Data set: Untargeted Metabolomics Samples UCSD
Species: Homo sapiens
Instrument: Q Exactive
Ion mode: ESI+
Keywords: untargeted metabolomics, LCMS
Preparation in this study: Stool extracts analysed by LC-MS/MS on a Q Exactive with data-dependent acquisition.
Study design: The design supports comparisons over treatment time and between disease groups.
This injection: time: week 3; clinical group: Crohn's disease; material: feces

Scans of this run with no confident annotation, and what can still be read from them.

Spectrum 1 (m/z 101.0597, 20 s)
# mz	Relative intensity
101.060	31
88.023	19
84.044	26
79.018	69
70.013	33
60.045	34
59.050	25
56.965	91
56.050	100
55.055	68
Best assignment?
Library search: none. Formula: undetermined. Precursor loses C2H2O to 59.050, CH2O2 to 55.055. Small ions: 60.045 C2H6NO+, 59.050 C3H7O+, 56.050 C3H6N+, 55.055 C4H7+.

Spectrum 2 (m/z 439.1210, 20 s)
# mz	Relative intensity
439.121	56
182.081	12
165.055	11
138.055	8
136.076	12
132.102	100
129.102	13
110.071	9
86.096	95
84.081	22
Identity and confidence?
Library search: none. Ranked ion formulas (unconfirmed): C16H19N6O9+ (93% of fragment height). Small ions: 138.055 C7H8NO2+, 136.076 C8H10NO+, 132.102 C6H14NO2+, 129.102 C6H13N2O+, 110.071 C5H8N3+, 86.096 C5H12N+, 84.081 C5H10N+. Commonly read as 86.096 (leucine or isoleucine immonium), 84.081 (lysine or pipecolate immonium), though other structures fit.

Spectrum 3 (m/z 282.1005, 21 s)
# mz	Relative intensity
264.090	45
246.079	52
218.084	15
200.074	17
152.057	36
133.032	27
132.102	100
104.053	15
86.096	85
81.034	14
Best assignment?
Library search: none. Ranked ion formulas (unconfirmed): C10H20NO6S+ (90% of fragment height). If right, neutral C10H19NO6S, [M+H]+. If C10H20NO6S+: fragments: 264.090 C10H18NO5S+, 246.079 C10H16NO4S+, 218.084 C9H16NO3S+, 200.074 C9H14NO2S+, 133.032 C5H9O2S+, 132.102 C6H14NO2+, 104.053 C4H10NS+, 86.096 C5H12N+, 81.034 C5H5O+. Precursor loses H2O to 264.090, 2 H2O to 246.079, CH2O2 + H2O to 218.084.

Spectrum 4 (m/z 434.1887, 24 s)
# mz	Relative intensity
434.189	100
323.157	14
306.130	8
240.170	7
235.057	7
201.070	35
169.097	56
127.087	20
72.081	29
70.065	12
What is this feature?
Likely formula C17H31N5O4S2 ([M+H]+, ion C17H32N5O4S2+). Likely class: Carboxylic acids and derivatives.
Annotated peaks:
  434.189 C17H32N5O4S2+ (precursor)
  323.157 C12H27N4O2S2+
  306.130 C12H24N3O2S2+
  240.170 C12H22N3O2+
  169.097 C8H13N2O2+
  127.087 C6H11N2O+
  72.081 C4H10N+
  70.065 C4H8N+

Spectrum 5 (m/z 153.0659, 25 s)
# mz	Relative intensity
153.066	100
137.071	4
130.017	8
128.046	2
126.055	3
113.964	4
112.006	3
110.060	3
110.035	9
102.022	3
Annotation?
Likely formula C7H8N2O2 ([M+H]+, ion C7H9N2O2+).

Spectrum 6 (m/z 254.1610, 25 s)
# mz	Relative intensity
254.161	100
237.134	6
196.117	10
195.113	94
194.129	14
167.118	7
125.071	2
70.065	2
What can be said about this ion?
[M+H]+ of C11H19N5O2; a weak lead is Verpacamide A, NC(N)=NCCCC1NC(=O)C2CCCN2C1=O or something close to it. Likely class: Carboxylic acids and derivatives.
Annotated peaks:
  254.161 C11H20N5O2+ (precursor)
  237.134 C11H17N4O2+ (loss of NH3)
  195.113 C10H15N2O2+ (loss of CH5N3)
  194.129 C10H16N3O+ (loss of CH4N2O)
  167.118 C9H15N2O+ (loss of C2H5N3O)
Chance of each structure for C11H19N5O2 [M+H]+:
  Verpacamide A, NC(N)=NCCCC1NC(=O)C2CCCN2C1=O, p=0.60
  none of these, p=0.40

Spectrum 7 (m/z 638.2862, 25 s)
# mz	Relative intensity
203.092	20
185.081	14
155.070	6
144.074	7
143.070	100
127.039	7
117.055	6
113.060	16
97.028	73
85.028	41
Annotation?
Likely formula C24H44O18 ([M+NH4]+, ion C24H48NO18+). Likely class: Organooxygen compounds.
Annotated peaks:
  203.092 C9H15O5+
  185.081 C9H13O4+
  155.070 C8H11O3+
  143.070 C7H11O3+
  127.039 C6H7O3+
  117.055 C5H9O3+
  113.060 C6H9O2+
  97.028 C5H5O2+
  85.028 C4H5O2+

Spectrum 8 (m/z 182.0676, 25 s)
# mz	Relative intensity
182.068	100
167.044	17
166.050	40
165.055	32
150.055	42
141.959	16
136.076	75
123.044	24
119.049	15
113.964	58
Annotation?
Ion formula probably C6H8N5O2+. A better scan would help confirm this.

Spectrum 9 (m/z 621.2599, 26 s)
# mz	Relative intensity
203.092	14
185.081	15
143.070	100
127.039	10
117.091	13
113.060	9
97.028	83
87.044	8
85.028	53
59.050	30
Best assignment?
Ion formula probably C24H45O18+. Likely class: Organooxygen compounds.
Annotated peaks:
  203.092 C9H15O5+
  185.081 C9H13O4+
  143.070 C7H11O3+
  127.039 C6H7O3+
  117.091 C6H13O2+
  113.060 C6H9O2+
  97.028 C5H5O2+
  87.044 C4H7O2+
  85.028 C4H5O2+
  59.050 C3H7O+

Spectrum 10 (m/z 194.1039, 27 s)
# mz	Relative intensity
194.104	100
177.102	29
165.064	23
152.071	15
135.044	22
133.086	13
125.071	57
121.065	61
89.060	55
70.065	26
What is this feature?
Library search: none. Formula: undetermined. Small ions: 152.071 C8H10NO2+, 133.086 C6H13O3+, 125.071 C6H9N2O+, 121.065 C8H9O+, 89.060 C4H9O2+, 70.065 C4H8N+. Commonly read as 133.086 (polyethylene glycol unit), 89.060 (polyethylene glycol unit), 70.065 (proline immonium), though other structures fit.

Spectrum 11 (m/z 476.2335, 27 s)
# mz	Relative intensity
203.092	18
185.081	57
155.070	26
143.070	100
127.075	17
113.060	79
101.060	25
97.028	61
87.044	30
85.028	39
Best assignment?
Likely formula C18H34O13 ([M+NH4]+, ion C18H38NO13+).
Annotated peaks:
  203.092 C9H15O5+
  185.081 C9H13O4+
  155.070 C8H11O3+
  143.070 C7H11O3+
  127.075 C7H11O2+
  113.060 C6H9O2+
  101.060 C5H9O2+
  97.028 C5H5O2+
  87.044 C4H7O2+
  85.028 C4H5O2+

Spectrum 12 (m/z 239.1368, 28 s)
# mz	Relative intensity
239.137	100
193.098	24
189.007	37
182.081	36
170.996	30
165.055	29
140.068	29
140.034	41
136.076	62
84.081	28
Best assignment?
The ion is C10H20N2NaO3+. A better scan would help confirm this.

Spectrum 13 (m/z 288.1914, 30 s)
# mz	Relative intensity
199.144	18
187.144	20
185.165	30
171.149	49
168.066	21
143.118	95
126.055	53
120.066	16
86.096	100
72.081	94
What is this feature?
Likely formula C13H25N3O4 ([M+H]+, ion C13H26N3O4+).
Annotated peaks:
  199.144 C10H19N2O2+ (loss of C3H7NO2)
  187.144 C9H19N2O2+
  185.165 C10H21N2O+
  171.149 C9H19N2O+
  143.118 C7H15N2O+
  126.055 C6H8NO2+
  120.066 C4H10NO3+
  86.096 C5H12N+
  72.081 C4H10N+
Chance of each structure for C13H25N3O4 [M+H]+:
  Gly-Ile-Val, CCC(C)C(NC(=O)CN)C(=O)NC(C(=O)O)C(C)C, p=0.34
  Ile-Gly-Val, CCC(C)C(N)C(=O)NCC(=O)NC(C(=O)O)C(C)C, p=0.06
  Gly-Leu-Val, CC(C)CC(NC(=O)CN)C(=O)NC(C(=O)O)C(C)C, p=0.05
  Leu-Gly-Val, CC(C)CC(N)C(=O)NCC(=O)NC(C(=O)O)C(C)C, p=0.04
  Ala-Val-Val, CC(N)C(=O)NC(C(=O)NC(C(=O)O)C(C)C)C(C)C, p=0.03
  none of these, p=0.48

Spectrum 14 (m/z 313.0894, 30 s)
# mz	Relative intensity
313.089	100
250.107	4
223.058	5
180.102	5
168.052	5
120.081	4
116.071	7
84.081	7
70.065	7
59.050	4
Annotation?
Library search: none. Formula: undetermined. Small ions: 120.081 C8H10N+, 116.071 C5H10NO2+, 84.081 C5H10N+, 70.065 C4H8N+, 59.050 C3H7O+. Commonly read as 120.081 (phenylalanine immonium), 84.081 (lysine or pipecolate immonium), 70.065 (proline immonium), though other structures fit.

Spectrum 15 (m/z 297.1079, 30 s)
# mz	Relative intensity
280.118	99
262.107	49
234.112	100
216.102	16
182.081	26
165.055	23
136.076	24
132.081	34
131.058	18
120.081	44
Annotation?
The ion is C13H17N2O6+.

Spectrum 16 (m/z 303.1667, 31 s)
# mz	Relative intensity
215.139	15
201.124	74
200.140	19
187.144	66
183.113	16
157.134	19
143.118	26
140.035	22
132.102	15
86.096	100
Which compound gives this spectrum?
Likely formula C12H22N4O5 ([M+H]+, ion C12H23N4O5+).
Annotated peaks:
  215.139 C10H19N2O3+ (loss of C2H4N2O2)
  201.124 C9H17N2O3+
  200.140 C9H18N3O2+
  187.144 C9H19N2O2+
  183.113 C9H15N2O2+
  157.134 C8H17N2O+
  143.118 C7H15N2O+
  140.035 C6H6NO3+
  132.102 C6H14NO2+
  86.096 C5H12N+

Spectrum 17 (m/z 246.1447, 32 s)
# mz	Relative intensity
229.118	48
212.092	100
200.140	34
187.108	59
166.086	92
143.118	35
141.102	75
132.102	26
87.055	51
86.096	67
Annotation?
Likely formula C10H19N3O4 ([M+H]+, ion C10H20N3O4+).
Annotated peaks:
  229.118 C10H17N2O4+ (loss of NH3)
  200.140 C9H18N3O2+ (loss of CH2O2)
  187.108 C8H15N2O3+ (loss of C2H5NO)
  166.086 C9H12NO2+ (loss of CH8N2O2)
  143.118 C7H15N2O+
  141.102 C7H13N2O+
  132.102 C6H14NO2+
  87.055 C3H7N2O+
  86.096 C5H12N+
Chance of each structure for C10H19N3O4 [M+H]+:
  Asparaginyl-Isoleucine, CCC(C)C(NC(=O)C(N)CC(N)=O)C(=O)O, p=0.18
  Asn-Leu, CC(C)CC(NC(=O)C(N)CC(N)=O)C(=O)O, p=0.04
  none of these, p=0.78

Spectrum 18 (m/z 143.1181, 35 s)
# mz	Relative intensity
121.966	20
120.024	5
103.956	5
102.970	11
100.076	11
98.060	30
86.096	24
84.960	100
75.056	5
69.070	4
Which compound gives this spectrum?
Ion formula probably C7H15N2O+. Some main peaks are unassigned, so the spectrum may be mixed.

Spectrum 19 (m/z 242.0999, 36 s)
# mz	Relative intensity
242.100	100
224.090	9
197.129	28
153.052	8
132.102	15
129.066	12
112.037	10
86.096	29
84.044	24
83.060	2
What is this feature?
Tentatively pantothenic acid, CC(C)(CO)C(O)C(=O)NCCC(=O)O (C9H17NO5, [M+Na]+).
Annotated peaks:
  242.100 C9H17NNaO5+ (precursor)
  224.090 C9H15NNaO4+ (loss of H2O)
  153.052 C6H10NaO3+ (loss of C3H7NO2)
  132.102 C6H14NO2+
  112.037 C3H7NNaO2+
  86.096 C5H12N+
  84.044 C4H6NO+
Chance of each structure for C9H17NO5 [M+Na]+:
  pantothenic acid, CC(C)(CO)C(O)C(=O)NCCC(=O)O, p=0.60
  none of these, p=0.40

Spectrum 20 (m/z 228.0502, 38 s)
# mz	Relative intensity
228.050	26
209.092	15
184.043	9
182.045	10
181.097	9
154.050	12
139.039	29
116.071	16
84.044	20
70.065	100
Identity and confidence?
The ion is C9H10NO6+.

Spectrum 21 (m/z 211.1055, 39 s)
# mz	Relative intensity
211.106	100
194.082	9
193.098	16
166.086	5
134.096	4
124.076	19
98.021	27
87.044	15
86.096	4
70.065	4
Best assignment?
Likely formula C8H16N2O3 ([M+Na]+, ion C8H16N2NaO3+). A better scan would help confirm this.
Annotated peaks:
  211.106 C8H16N2NaO3+ (precursor)
  124.076 C7H10NO+ (loss of CH6NNaO2)
  98.021 C2H5NNaO2+
  87.044 C4H7O2+
  86.096 C5H12N+
  70.065 C4H8N+

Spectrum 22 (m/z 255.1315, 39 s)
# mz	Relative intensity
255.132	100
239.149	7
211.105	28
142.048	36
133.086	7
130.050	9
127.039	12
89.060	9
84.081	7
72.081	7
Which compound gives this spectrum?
Likely formula C10H20N2O4 ([M+Na]+, ion C10H20N2NaO4+).
Annotated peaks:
  255.132 C10H20N2NaO4+ (precursor)
  211.105 C8H16N2NaO3+ (loss of C2H4O)
  142.048 C4H9NNaO3+
  133.086 C6H13O3+
  130.050 C5H8NO3+
  127.039 C6H7O3+
  89.060 C4H9O2+
  84.081 C5H10N+
  72.081 C4H10N+

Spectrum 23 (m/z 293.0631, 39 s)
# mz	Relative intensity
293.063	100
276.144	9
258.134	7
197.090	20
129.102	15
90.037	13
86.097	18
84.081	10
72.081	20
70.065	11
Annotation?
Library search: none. Formula: undetermined. Small ions: 129.102 C6H13N2O+, 86.097 C5H12N+, 84.081 C5H10N+, 72.081 C4H10N+, 70.065 C4H8N+. Commonly read as 86.097 (leucine or isoleucine immonium), 84.081 (lysine or pipecolate immonium), 70.065 (proline immonium), though other structures fit.

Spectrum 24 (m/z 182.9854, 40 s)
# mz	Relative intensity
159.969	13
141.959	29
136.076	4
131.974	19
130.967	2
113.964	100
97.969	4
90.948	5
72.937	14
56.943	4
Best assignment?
Likely inorganic or metal-containing ion.

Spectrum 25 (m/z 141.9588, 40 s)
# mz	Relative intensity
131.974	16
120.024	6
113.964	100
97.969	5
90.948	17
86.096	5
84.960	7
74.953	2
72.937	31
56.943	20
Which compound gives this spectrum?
Likely inorganic or metal-containing ion.

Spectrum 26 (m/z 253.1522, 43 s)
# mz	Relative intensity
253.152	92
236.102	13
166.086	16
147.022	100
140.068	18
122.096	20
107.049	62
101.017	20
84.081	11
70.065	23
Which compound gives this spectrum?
Likely formula C11H22N2O3 ([M+Na]+, ion C11H22N2NaO3+). Likely class: Carboxylic acids and derivatives. A better scan would help confirm this.
Annotated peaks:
  253.152 C11H22N2NaO3+ (precursor)
  166.086 C9H12NO2+ (loss of C2H10NNaO)
  140.068 C5H11NNaO2+
  122.096 C8H12N+
  107.049 C7H7O+
  84.081 C5H10N+
  70.065 C4H8N+
Chance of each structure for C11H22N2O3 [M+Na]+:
  Leucylvaline, CC(C)CC(N)C(=O)NC(C(=O)O)C(C)C, p=0.06
  Valylleucine, CC(C)CC(NC(=O)C(N)C(C)C)C(=O)O, p=0.06
  ValylIsoleucine, CCC(C)C(NC(=O)C(N)C(C)C)C(=O)O, p=0.05
  none of these, p=0.83

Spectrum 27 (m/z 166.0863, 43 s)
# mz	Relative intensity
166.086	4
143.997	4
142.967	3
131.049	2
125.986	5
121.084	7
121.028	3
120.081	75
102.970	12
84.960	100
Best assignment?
Likely Phenylalanine, NC(Cc1ccccc1)C(=O)O (C9H11NO2, [M+H]+). Some main peaks are unassigned, so the spectrum may be mixed.

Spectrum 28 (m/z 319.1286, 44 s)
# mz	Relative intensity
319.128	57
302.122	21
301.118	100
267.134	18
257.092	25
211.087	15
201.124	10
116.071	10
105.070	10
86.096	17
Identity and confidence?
Ion formula probably C16H19N2O5+. A better scan would help confirm this.
Annotated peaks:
  319.128 C16H19N2O5+ (precursor)
  301.118 C16H17N2O4+ (loss of H2O)
  257.092 C14H13N2O3+ (loss of C2H6O2)
  211.087 C13H11N2O+
  116.071 C5H10NO2+
  105.070 C8H9+
  86.096 C5H12N+
Chance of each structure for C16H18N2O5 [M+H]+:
  OCc1cc2c([nH]c3ccccc32)c(C(O)C(O)C(O)CO)n1, p=0.07
  1-(1H-perimidin-2-yl)pentane-1,2,3,4,5-pentol, OCC(O)C(O)C(O)C(O)C1=Nc2cccc3cccc(c23)N1, p=0.03
  none of these, p=0.90

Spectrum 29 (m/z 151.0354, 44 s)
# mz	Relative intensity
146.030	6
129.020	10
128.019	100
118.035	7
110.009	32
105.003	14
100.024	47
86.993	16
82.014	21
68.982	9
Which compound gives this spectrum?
Probably not a sample metabolite as such: magnesium adduct ion, MgC5H7N2O2+.

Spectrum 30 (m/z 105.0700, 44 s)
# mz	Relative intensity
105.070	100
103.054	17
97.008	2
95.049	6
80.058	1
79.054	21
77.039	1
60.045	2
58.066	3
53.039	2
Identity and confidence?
The ion is C8H9+. Possibly formed in the source.
